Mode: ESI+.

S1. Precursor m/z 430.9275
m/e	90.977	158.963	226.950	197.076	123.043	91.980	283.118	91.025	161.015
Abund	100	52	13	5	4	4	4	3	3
Likely inorganic or metal-containing ion. Observed at 11.9 min.

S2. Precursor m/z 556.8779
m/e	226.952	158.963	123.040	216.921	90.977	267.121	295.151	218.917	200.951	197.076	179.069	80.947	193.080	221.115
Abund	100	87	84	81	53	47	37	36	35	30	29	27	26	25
Likely inorganic or metal-containing ion. Observed at 10.9 min.

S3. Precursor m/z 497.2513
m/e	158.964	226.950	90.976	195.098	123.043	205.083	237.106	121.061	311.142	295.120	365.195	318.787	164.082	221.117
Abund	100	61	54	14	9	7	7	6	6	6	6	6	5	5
Likely magnesium adduct ion: MgC18H39N3O11+. Observed at 12.1 min.

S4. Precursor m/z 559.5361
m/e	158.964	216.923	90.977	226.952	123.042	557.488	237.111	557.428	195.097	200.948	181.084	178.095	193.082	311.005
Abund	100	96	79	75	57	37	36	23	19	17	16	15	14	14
Likely inorganic or metal-containing ion. Observed at 10.8 min.

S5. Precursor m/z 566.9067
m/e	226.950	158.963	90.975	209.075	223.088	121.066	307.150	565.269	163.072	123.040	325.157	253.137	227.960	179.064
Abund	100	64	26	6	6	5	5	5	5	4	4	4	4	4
Likely inorganic or metal-containing ion. Observed at 12.1 min.

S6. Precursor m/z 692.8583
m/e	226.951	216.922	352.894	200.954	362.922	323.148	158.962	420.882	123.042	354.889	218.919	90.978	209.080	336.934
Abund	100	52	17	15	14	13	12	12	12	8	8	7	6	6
Likely inorganic or metal-containing ion. Observed at 11.2 min.

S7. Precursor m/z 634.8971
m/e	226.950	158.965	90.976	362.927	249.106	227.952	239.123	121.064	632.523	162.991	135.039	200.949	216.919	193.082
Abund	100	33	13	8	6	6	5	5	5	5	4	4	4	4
Likely inorganic or metal-containing ion. Observed at 11.7 min.

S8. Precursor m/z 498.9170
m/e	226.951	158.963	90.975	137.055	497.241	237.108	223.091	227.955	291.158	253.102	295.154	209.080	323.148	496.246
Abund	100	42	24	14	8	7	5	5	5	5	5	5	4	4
Likely inorganic or metal-containing ion. Observed at 11.0 min.

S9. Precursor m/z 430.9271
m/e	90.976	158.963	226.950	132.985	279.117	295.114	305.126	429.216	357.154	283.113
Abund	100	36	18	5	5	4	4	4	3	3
Likely inorganic or metal-containing ion. Observed at 11.3 min.

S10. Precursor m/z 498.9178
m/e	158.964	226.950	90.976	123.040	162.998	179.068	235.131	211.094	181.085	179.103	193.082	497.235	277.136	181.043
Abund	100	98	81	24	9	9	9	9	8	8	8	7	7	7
Likely inorganic or metal-containing ion. Observed at 12.0 min.

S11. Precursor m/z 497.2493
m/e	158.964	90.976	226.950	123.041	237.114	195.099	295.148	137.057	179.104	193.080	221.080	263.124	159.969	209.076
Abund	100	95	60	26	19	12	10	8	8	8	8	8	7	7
Likely magnesium adduct ion: MgC18H39N3O11+. Observed at 12.0 min.

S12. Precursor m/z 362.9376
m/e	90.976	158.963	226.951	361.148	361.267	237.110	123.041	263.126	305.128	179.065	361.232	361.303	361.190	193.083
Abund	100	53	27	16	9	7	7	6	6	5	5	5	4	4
Likely inorganic or metal-containing ion. Observed at 11.2 min.

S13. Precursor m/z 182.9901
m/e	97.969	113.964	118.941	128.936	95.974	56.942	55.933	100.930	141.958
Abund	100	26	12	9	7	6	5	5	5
Likely inorganic or metal-containing ion. Observed at 1.2 min.

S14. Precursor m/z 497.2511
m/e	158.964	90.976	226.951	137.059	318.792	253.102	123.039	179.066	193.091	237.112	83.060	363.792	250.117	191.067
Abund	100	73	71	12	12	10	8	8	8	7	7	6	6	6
Likely magnesium adduct ion: MgC18H39N3O11+. Observed at 11.5 min.

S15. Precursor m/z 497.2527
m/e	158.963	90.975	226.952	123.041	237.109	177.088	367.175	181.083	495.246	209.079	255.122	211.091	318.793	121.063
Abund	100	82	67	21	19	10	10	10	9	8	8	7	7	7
Likely magnesium adduct ion: MgC18H39N3O11+. Observed at 12.2 min.

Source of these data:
Sample origin: Homo sapiens
MS platform: maXis
Sample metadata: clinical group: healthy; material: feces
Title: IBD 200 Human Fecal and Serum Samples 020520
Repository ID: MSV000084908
